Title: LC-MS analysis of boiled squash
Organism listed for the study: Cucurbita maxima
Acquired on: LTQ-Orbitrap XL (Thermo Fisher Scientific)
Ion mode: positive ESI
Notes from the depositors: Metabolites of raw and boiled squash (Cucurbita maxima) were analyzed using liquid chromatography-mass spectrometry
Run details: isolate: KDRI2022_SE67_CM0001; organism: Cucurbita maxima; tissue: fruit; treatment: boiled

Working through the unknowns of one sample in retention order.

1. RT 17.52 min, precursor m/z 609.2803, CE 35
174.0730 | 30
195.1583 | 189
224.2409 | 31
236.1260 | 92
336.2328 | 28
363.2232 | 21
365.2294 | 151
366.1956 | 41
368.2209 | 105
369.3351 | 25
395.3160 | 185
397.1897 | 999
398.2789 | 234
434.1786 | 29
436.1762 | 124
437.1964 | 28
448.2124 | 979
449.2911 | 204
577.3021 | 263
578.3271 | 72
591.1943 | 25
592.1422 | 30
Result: Best ion formula, uncertain: C33H41N2O9+. This scan alone may not settle the call. Estimated probability 0.79.
Ranked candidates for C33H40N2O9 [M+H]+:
- Reserpine, COC(=O)C1C2CC3c4[nH]c5cc(OC)ccc5c4CCN3CC2CC(OC(=O)c2cc(OC)c(OC)c(OC)c2)C1OC: 23%
- Methoserpidine, COC(=O)C1C2CC3c4[nH]c5ccc(OC)cc5c4CCN3CC2CC(OC(=O)c2cc(OC)c(OC)c(OC)c2)C1OC: 16%
- COC(=O)C1C2CC3c4[nH]c5cc(CO)ccc5c4CCN3CC2CC(OC(=O)c2cc(OC)c(OC)c(OC)c2)C1OC: 3%
- something else: 58%
Assigned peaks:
- 448.2124 C27H30NO5+
- 436.1762 C25H26NO6+
- 397.1897 C26H25N2O2+
- 368.2209 C23H30NO3+

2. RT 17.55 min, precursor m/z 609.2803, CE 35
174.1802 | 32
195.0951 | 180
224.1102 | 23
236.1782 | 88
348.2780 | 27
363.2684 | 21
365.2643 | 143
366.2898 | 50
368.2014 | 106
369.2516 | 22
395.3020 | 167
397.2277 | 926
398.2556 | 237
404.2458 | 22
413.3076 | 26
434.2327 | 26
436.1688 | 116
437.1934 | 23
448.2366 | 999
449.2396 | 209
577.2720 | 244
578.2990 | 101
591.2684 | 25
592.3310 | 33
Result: Best ion formula, uncertain: C33H41N2O9+. This scan alone may not settle the call. Estimated probability 0.80.
Ranked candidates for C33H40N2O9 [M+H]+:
- Reserpine, COC(=O)C1C2CC3c4[nH]c5cc(OC)ccc5c4CCN3CC2CC(OC(=O)c2cc(OC)c(OC)c(OC)c2)C1OC: 23%
- Methoserpidine, COC(=O)C1C2CC3c4[nH]c5ccc(OC)cc5c4CCN3CC2CC(OC(=O)c2cc(OC)c(OC)c(OC)c2)C1OC: 16%
- COC(=O)C1C2CC3c4[nH]c5cc(CO)ccc5c4CCN3CC2CC(OC(=O)c2cc(OC)c(OC)c(OC)c2)C1OC: 3%
- COC(=O)C1C2CC3C4N=c5cc(OC)ccc5=C4CCN3CC2CC(OC(=O)c2cc(OC)c(OC)c(OC)c2)C1OC: 3%
- something else: 55%
Assigned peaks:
- 397.2277 C27H29N2O+
- 368.2014 C26H26NO+

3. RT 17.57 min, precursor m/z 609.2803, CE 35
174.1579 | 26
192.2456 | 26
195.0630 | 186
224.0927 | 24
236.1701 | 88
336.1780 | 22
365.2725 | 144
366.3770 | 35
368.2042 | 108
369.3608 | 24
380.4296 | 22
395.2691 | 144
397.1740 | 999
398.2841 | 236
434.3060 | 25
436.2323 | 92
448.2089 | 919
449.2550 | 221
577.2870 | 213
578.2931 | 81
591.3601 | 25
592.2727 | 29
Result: Best ion formula, uncertain: C33H41N2O9+. This scan alone may not settle the call. Estimated probability 0.82.
Ranked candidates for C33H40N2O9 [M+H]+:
- Reserpine, COC(=O)C1C2CC3c4[nH]c5cc(OC)ccc5c4CCN3CC2CC(OC(=O)c2cc(OC)c(OC)c(OC)c2)C1OC: 23%
- Methoserpidine, COC(=O)C1C2CC3c4[nH]c5ccc(OC)cc5c4CCN3CC2CC(OC(=O)c2cc(OC)c(OC)c(OC)c2)C1OC: 16%
- COC(=O)C1C2CC3c4[nH]c5cc(CO)ccc5c4CCN3CC2CC(OC(=O)c2cc(OC)c(OC)c(OC)c2)C1OC: 3%
- something else: 58%
Assigned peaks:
- 436.2323 C23H34NO7+
- 398.2841 C29H36N+
- 397.1740 C22H25N2O5+
- 395.2691 C25H35N2O2+
- 195.0630 C5H11N2O6+

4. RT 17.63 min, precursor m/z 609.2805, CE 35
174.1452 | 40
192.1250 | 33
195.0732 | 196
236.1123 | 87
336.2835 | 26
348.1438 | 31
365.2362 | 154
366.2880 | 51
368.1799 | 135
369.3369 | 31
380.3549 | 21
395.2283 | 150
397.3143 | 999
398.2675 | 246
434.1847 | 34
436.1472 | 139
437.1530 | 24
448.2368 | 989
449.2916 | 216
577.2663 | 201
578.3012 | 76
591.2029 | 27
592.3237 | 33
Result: Best ion formula, uncertain: C33H41N2O9+. This scan alone may not settle the call. Estimated probability 0.82.
Ranked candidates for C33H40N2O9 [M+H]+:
- Reserpine, COC(=O)C1C2CC3c4[nH]c5cc(OC)ccc5c4CCN3CC2CC(OC(=O)c2cc(OC)c(OC)c(OC)c2)C1OC: 23%
- Methoserpidine, COC(=O)C1C2CC3c4[nH]c5ccc(OC)cc5c4CCN3CC2CC(OC(=O)c2cc(OC)c(OC)c(OC)c2)C1OC: 16%
- COC(=O)C1C2CC3c4[nH]c5cc(CO)ccc5c4CCN3CC2CC(OC(=O)c2cc(OC)c(OC)c(OC)c2)C1OC: 3%
- something else: 58%
Assigned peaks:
- 398.2675 C25H36NO3+
- 236.1123 C9H18NO6+

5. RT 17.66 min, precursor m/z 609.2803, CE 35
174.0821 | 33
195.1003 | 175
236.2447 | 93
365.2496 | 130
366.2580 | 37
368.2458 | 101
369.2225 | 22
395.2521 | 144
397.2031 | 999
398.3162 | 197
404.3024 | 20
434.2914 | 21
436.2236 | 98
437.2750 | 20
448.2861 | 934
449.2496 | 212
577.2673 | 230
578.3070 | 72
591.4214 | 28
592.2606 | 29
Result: [M+H]+ of C33H40N2O9; best candidate, uncertain: Reserpine, COC(=O)C1C2CC3c4[nH]c5cc(OC)ccc5c4CCN3CC2CC(OC(=O)c2cc(OC)c(OC)c(OC)c2)C1OC. This scan alone may not settle the call. Estimated probability 0.50.
Ranked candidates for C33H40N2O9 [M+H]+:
- Reserpine, COC(=O)C1C2CC3c4[nH]c5cc(OC)ccc5c4CCN3CC2CC(OC(=O)c2cc(OC)c(OC)c(OC)c2)C1OC: 50%
- Methoserpidine, COC(=O)C1C2CC3c4[nH]c5ccc(OC)cc5c4CCN3CC2CC(OC(=O)c2cc(OC)c(OC)c(OC)c2)C1OC: 16%
- something else: 34%
Assigned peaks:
- 448.2861 C29H38NO3+
- 397.2031 C24H29O5+
- 365.2496 C25H33O2+
- 195.1003 C11H15O3+

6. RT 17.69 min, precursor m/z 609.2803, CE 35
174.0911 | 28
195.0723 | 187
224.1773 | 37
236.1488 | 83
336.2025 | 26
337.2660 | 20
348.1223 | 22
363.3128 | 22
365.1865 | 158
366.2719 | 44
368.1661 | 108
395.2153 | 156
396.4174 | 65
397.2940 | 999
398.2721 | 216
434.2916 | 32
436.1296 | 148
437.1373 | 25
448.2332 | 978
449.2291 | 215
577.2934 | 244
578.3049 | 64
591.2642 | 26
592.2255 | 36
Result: Best ion formula, uncertain: C33H41N2O9+. This scan alone may not settle the call. Estimated probability 0.74.
Assigned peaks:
- 448.2332 C24H34NO7+
- 368.1661 C25H22NO2+
- 236.1488 C10H22NO5+

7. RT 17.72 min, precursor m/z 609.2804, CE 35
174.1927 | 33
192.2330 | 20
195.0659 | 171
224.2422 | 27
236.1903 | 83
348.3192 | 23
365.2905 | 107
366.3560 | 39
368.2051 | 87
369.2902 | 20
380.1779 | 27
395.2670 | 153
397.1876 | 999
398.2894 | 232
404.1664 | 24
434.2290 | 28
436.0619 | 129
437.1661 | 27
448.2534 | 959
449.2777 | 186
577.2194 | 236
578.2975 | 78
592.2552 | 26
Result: Best ion formula, uncertain: C33H41N2O9+. This scan alone may not settle the call.

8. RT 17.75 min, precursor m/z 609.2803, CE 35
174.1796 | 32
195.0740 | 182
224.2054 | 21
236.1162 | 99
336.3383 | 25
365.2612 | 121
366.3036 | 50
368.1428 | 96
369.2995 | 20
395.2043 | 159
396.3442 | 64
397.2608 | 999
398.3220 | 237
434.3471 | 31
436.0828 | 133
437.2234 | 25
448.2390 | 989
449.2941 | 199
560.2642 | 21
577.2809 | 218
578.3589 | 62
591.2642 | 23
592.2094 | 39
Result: [M+H]+ of C33H40N2O9; best candidate, uncertain: Reserpine, COC(=O)C1C2CC3c4[nH]c5cc(OC)ccc5c4CCN3CC2CC(OC(=O)c2cc(OC)c(OC)c(OC)c2)C1OC. This scan alone may not settle the call. Estimated probability 0.57.
Ranked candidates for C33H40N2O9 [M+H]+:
- Reserpine, COC(=O)C1C2CC3c4[nH]c5cc(OC)ccc5c4CCN3CC2CC(OC(=O)c2cc(OC)c(OC)c(OC)c2)C1OC: 57%
- Methoserpidine, COC(=O)C1C2CC3c4[nH]c5ccc(OC)cc5c4CCN3CC2CC(OC(=O)c2cc(OC)c(OC)c(OC)c2)C1OC: 8%
- something else: 35%

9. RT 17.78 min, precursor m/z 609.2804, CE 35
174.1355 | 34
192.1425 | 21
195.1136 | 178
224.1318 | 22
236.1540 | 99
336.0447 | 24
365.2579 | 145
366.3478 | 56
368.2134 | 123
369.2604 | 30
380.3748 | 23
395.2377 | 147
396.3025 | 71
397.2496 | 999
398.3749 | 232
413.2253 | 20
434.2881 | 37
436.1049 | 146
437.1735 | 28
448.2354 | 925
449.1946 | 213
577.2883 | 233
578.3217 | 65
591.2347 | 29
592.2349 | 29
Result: [M+H]+ of C33H40N2O9; best candidate, uncertain: Reserpine, COC(=O)C1C2CC3c4[nH]c5cc(OC)ccc5c4CCN3CC2CC(OC(=O)c2cc(OC)c(OC)c(OC)c2)C1OC. This scan alone may not settle the call. Estimated probability 0.57.
Ranked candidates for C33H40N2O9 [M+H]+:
- Reserpine, COC(=O)C1C2CC3c4[nH]c5cc(OC)ccc5c4CCN3CC2CC(OC(=O)c2cc(OC)c(OC)c(OC)c2)C1OC: 57%
- Methoserpidine, COC(=O)C1C2CC3c4[nH]c5ccc(OC)cc5c4CCN3CC2CC(OC(=O)c2cc(OC)c(OC)c(OC)c2)C1OC: 18%
- something else: 25%
Assigned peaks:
- 448.2354 C24H34NO7+
- 436.1049 C23H18NO8+
- 365.2579 C24H33N2O+
- 195.1136 C10H15N2O2+

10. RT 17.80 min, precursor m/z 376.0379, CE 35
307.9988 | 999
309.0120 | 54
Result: [M+H]+ of C15H16Cl3N3O2, probably Prochloraz, CCCN(CCOc1c(Cl)cc(Cl)cc1Cl)C(=O)n1ccnc1. Estimated probability 0.71.
Ranked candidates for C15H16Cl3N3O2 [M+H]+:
- Prochloraz, CCCN(CCOc1c(Cl)cc(Cl)cc1Cl)C(=O)n1ccnc1: 71%
- something else: 29%
Assigned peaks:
- 307.9988 C12H13Cl3NO2+ (*C(=O)N(CCC)CCOc1c(Cl)cc(Cl)cc1Cl)

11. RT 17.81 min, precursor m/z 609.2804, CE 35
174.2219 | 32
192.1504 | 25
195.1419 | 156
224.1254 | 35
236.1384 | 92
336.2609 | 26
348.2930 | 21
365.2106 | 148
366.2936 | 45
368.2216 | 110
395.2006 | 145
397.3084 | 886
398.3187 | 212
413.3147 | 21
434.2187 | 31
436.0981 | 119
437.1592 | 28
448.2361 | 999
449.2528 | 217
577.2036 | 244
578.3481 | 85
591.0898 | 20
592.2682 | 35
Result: [M+H]+ of C33H40N2O9; best candidate, uncertain: Reserpine, COC(=O)C1C2CC3c4[nH]c5cc(OC)ccc5c4CCN3CC2CC(OC(=O)c2cc(OC)c(OC)c(OC)c2)C1OC. This scan alone may not settle the call. Estimated probability 0.50.
Ranked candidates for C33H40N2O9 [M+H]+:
- Reserpine, COC(=O)C1C2CC3c4[nH]c5cc(OC)ccc5c4CCN3CC2CC(OC(=O)c2cc(OC)c(OC)c(OC)c2)C1OC: 50%
- Methoserpidine, COC(=O)C1C2CC3c4[nH]c5ccc(OC)cc5c4CCN3CC2CC(OC(=O)c2cc(OC)c(OC)c(OC)c2)C1OC: 11%
- something else: 39%
Assigned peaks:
- 368.2216 C23H30NO3+

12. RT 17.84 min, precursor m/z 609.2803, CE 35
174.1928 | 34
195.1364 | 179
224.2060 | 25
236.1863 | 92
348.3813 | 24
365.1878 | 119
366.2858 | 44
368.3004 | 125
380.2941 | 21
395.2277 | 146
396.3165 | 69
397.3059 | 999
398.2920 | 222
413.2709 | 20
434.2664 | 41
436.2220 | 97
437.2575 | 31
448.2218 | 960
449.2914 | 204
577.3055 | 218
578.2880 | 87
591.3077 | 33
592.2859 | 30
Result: Best ion formula, uncertain: C33H41N2O9+. This scan alone may not settle the call.

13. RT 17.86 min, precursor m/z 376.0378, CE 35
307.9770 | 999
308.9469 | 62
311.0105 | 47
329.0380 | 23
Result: Likely inorganic or metal-containing ion. This scan alone may not settle the call. Estimated probability 0.78.

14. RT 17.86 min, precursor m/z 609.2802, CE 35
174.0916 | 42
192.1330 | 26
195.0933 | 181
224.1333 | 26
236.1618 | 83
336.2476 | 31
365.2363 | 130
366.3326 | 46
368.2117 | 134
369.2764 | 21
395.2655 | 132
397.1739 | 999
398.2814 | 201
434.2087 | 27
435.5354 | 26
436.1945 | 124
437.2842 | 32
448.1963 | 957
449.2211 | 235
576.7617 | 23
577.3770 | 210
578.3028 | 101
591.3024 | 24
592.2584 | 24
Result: [M+H]+ of C33H40N2O9; best candidate, uncertain: Reserpine, COC(=O)C1C2CC3c4[nH]c5cc(OC)ccc5c4CCN3CC2CC(OC(=O)c2cc(OC)c(OC)c(OC)c2)C1OC. Estimated probability 0.56.
Ranked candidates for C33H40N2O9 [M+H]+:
- Reserpine, COC(=O)C1C2CC3c4[nH]c5cc(OC)ccc5c4CCN3CC2CC(OC(=O)c2cc(OC)c(OC)c(OC)c2)C1OC: 56%
- Methoserpidine, COC(=O)C1C2CC3c4[nH]c5ccc(OC)cc5c4CCN3CC2CC(OC(=O)c2cc(OC)c(OC)c(OC)c2)C1OC: 27%
- COc1ccc2c3c([nH]c2c1)C1CC2C(CC(OC(=O)c4cc(OC)c(OC)c(OC)c4)C(OC)C2OC(C)=O)CN1CC3: 4%
- something else: 13%
Assigned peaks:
- 448.1963 C23H30NO8+
- 436.1945 C22H30NO8+
- 397.1739 C22H25N2O5+
- 195.0933 C13H11N2+
- 174.0916 C11H12NO+

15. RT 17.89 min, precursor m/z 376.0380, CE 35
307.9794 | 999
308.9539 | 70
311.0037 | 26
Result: Likely inorganic or metal-containing ion. This scan alone may not settle the call. Estimated probability 0.77.
